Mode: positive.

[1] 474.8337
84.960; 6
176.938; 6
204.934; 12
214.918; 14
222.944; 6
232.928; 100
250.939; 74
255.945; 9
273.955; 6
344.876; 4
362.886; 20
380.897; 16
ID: Reads as inorganic or metal-containing ion. Confidence 0.80. RT = 0.3 min

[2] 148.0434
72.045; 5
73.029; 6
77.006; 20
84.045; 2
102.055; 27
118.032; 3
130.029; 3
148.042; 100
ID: Neutral losses: CH2O to 118.032. Low-mass fragments fit 102.055 C4H8NO2+, 84.045 C4H6NO+, 73.029 C3H5O2+, 72.045 C3H6NO+. Formula: undetermined. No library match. RT = 1.8 min

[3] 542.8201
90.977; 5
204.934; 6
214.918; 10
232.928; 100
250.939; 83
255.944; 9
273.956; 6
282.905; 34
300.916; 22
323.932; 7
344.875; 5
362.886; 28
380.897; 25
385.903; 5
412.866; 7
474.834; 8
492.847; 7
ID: Reads as inorganic or metal-containing ion. Confidence 0.80. RT = 0.3 min

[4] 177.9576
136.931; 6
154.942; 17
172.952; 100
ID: Reads as inorganic or metal-containing ion. Confidence 0.80. RT = 0.3 min

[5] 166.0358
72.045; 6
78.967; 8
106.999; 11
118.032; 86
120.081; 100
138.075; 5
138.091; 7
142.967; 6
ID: Neutral losses: CH4S to 118.032. Formula: undetermined. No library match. RT = 2.2 min

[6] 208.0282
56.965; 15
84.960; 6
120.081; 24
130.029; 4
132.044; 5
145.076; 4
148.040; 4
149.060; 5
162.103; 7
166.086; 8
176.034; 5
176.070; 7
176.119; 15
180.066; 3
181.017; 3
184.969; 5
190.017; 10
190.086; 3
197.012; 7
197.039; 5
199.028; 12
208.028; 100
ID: Reads as calcium adduct ion (CaC8H10NO3+). Confidence 0.57. RT = 1.1 min

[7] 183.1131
69.070; 4 [C5H9+]
86.097; 19 [C5H12N+ (C4H3NO2 lost)]
98.097; 13 [C6H12N+ (C3H3NO2 lost)]
99.055; 12 [C4H7N2O+ (C5H8O lost)]
127.123; 58 [C7H15N2+ (C2O2 lost)]
155.118; 100 [C8H15N2O+ (CO lost)]
183.113; 10 [precursor]
ID: Best ion formula, uncertain: C9H15N2O2+. Confidence 0.76. RT = 2.3 min.
Structure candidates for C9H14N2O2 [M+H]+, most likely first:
- Cyclo-(dehydroAla-Ile), C=C1NC(=O)C(C(C)CC)NC1=O (8%)
- Cyclo(dehydroala-Leu), C=C1NC(=O)C(CC(C)C)NC1=O (5%)
- other (87%)

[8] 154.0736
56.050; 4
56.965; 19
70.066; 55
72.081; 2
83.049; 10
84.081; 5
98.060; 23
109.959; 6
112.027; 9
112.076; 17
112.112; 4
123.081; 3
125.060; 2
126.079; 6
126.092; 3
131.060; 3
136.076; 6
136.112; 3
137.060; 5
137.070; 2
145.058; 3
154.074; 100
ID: Neutral losses: CO to 126.079, C3H6 to 112.027. Low-mass fragments fit 112.076 C6H10NO+, 98.060 C5H8NO+, 84.081 C5H10N+, 83.049 C5H7O+. Formula: undetermined. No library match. RT = 1.4 min

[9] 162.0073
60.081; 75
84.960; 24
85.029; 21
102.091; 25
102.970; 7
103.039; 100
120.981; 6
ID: Reads as inorganic or metal-containing ion. This scan alone may not settle the call. Confidence 0.78. RT = 0.3 min

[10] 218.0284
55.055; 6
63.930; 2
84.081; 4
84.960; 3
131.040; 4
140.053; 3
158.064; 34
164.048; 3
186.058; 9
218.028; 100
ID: Formula: undetermined. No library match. RT = 1.9 min

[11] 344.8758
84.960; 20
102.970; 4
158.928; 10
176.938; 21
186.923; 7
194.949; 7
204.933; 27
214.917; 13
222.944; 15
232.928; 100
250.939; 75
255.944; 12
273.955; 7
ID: Reads as inorganic or metal-containing ion. Confidence 0.80. RT = 0.3 min

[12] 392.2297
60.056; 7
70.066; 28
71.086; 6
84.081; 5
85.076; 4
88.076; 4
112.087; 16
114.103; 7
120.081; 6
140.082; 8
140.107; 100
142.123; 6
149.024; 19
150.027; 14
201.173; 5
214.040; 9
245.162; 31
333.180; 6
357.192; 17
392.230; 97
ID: Neutral losses: H2O + NH3 to 357.192. Low-mass fragments fit 142.123 C8H16NO+, 140.107 C8H14NO+, 140.082 C6H10N3O+, 120.081 C8H10N+, 114.103 C5H12N3+, 112.087 C5H10N3+, 84.081 C5H10N+, 70.066 C4H8N+. Candidate ion formulas, none certain: C19H30N5O4+ 0.18. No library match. RT = 1.4 min

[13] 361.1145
61.029; 5 [C2H5O2+]
70.066; 31 [C4H8N+]
71.069; 3
72.081; 5 [C4H10N+]
73.029; 9 [C3H5O2+]
84.045; 4 [C4H6NO+]
84.081; 12 [C5H10N+]
86.097; 11
91.039; 6 [C3H7O3+]
101.023; 4 [C4H5O3+]
110.072; 5 [C5H8N3+]
119.034; 7 [C4H7O4+]
120.081; 3 [C8H10N+]
129.102; 5
172.087; 9 [C10H10N3+]
216.076; 7 [C11H10N3O2+]
218.137; 3
243.088; 62 [C12H11N4O2+]
244.109; 4 [C13H14N3O2+]
285.099; 3 [C14H13N4O3+ (C2H4O3 lost)]
315.109; 43 [C15H15N4O4+ (CH2O2 lost)]
361.115; 100 [precursor]
ID: Best ion formula, uncertain: C16H17N4O6+. Confidence 0.80. RT = 2.6 min

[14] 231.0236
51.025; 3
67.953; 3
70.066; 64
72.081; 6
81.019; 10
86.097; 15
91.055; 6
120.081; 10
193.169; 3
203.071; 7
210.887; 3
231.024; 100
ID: Formula: undetermined. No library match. RT = 1.5 min

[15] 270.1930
70.065; 80 [C4H8N+]
84.081; 9 [C5H10N+]
86.097; 8 [C5H12N+]
98.060; 6 [C5H8NO+]
110.071; 19 [C5H8N3+]
112.087; 45 [C5H10N3+]
113.071; 9 [C5H9N2O+]
115.087; 8 [C5H11N2O+]
138.128; 7 [C9H16N+]
140.082; 8 [C6H10N3O+]
141.103; 5 [C7H13N2O+]
147.081; 6
156.077; 8 [C6H10N3O2+]
157.109; 84 [C6H13N4O+]
183.149; 42 [C10H19N2O+ (C2H5N3O lost)]
211.042; 5
211.144; 17 [C11H19N2O2+ (CH5N3 lost)]
224.139; 4 [C11H18N3O2+ (CH6N2 lost)]
225.172; 23 [C11H21N4O+ (CH3NO lost)]
242.198; 100 [C11H24N5O+ (CO lost)]
253.166; 8 [C12H21N4O2+ (NH3 lost)]
270.193; 44 [precursor]
ID: Tentatively cyclo(L-Leu-Arg), CC(C)CC1NC(=O)C(CCCNC(=N)N)NC1=O or a related isomer (C12H23N5O2, [M+H]+). Class: Carboxylic acids and derivatives. Confidence 0.53. RT = 0.6 min.
Structure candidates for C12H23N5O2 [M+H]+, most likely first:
- cyclo(L-Leu-Arg), CC(C)CC1NC(=O)C(CCCNC(=N)N)NC1=O (53%)
- CCC(C)C1NC(=O)C(CCCNC(=N)N)NC1=O (in silico) (5%)
- other (42%)

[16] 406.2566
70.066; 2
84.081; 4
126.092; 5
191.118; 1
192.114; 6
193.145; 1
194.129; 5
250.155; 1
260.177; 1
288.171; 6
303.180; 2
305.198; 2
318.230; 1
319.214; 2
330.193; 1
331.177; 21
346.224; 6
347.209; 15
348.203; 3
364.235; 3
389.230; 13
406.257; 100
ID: Neutral losses: NH3 to 389.230. Low-mass fragments fit 126.092 C7H12NO+, 84.081 C5H10N+, 70.066 C4H8N+. Formula: undetermined. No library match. RT = 0.5 min

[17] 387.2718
60.056; 9
70.065; 45 [C4H8N+]
71.050; 4 [C4H7O+]
72.081; 7 [C4H10N+]
86.096; 4 [C5H12N+]
88.076; 5 [C4H10NO+]
112.087; 11 [C5H10N3+]
115.087; 3 [C5H11N2O+]
140.082; 6 [C6H10N3O+]
157.109; 12 [C6H13N4O+]
169.134; 17 [C9H17N2O+]
175.119; 5 [C6H15N4O2+]
196.145; 5 [C10H18N3O+]
197.129; 3 [C10H17N2O2+]
211.156; 32 [C10H19N4O+]
228.183; 5 [C10H22N5O+]
256.177; 7 [C11H22N5O2+]
257.161; 13 [C11H21N4O3+]
274.188; 21 [C11H24N5O3+]
317.115; 4
370.245; 8 [C17H32N5O4+ (NH3 lost)]
387.272; 100 [precursor]
ID: Ion C17H35N6O4+, likely [M+H]+ of C17H34N6O4; structure open. Class: Polypeptides. Confidence 0.97. RT = 0.8 min.
Structure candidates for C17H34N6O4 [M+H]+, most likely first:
- Arg-Val-Ile, CCC(C)C(NC(=O)C(NC(=O)C(N)CCCN=C(N)N)C(C)C)C(=O)O (17%)
- Arg-Val-Leu, CC(C)CC(NC(=O)C(NC(=O)C(N)CCCN=C(N)N)C(C)C)C(=O)O (9%)
- other (74%)

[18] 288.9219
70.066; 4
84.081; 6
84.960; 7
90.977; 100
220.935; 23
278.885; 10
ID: Reads as inorganic or metal-containing ion. Confidence 0.65. RT = 0.3 min

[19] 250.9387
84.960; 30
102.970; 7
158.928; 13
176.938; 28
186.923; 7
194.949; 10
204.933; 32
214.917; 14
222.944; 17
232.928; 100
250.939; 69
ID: Reads as inorganic or metal-containing ion. Confidence 0.80. RT = 0.2 min

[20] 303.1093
70.066; 6 [C4H8N+]
84.081; 6 [C5H10N+]
171.092; 9 [C11H11N2+]
186.102; 9 [C11H12N3+]
214.098; 40 [C12H12N3O+ (C2H3NO3 lost)]
216.113; 5 [C12H14N3O+ (C2HNO3 lost)]
242.093; 6 [C13H12N3O2+ (CH3NO2 lost)]
257.104; 5 [C13H13N4O2+ (CH2O2 lost)]
260.104; 24 [C13H14N3O3+ (HNCO lost)]
285.098; 100 [C14H13N4O3+ (H2O lost)]
303.109; 43 [precursor]
ID: Tentatively Cc1cc2nc3c(=O)[nH]c(=O)nc-3n(CC(O)O)c2cc1C (C14H14N4O4, [M+H]+). Confidence 0.58. RT = 1.9 min.
Structure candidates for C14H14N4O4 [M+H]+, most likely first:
- Cc1cc2nc3c(=O)[nH]c(=O)nc-3n(CC(O)O)c2cc1C (58%)
- other (42%)

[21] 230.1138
70.066; 100 [C4H8N+]
133.061; 9 [C4H9N2O3+ (C5H7NO lost)]
213.087; 10 [C9H13N2O4+ (NH3 lost)]
230.114; 18 [precursor]
ID: Tentatively prolylasparagine, NC(=O)CC(NC(=O)C1CCCN1)C(=O)O or a related isomer (C9H15N3O4, [M+H]+). Confidence 0.52. RT = 2.7 min.
Structure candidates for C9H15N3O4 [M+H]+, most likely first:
- prolylasparagine, NC(=O)CC(NC(=O)C1CCCN1)C(=O)O (40%)
- other (60%)

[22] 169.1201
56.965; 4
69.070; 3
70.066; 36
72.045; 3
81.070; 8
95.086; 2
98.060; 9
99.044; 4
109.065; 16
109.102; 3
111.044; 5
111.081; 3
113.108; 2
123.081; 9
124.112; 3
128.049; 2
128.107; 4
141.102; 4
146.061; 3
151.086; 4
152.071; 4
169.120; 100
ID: Low-mass fragments fit 141.102 C7H13N2O+, 128.107 C7H14NO+, 124.112 C8H14N+, 123.081 C8H11O+, 113.108 C6H13N2+, 111.081 C7H11O+, 109.065 C7H9O+, 98.060 C5H8NO+, 95.086 C7H11+. Formula: undetermined. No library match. RT = 2.2 min

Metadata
Study organism: Bacteria
Instrument: Q Exactive
Treatment: iron added
Strain: JB182
Study: Cheese culture extracts 20190516
Accession: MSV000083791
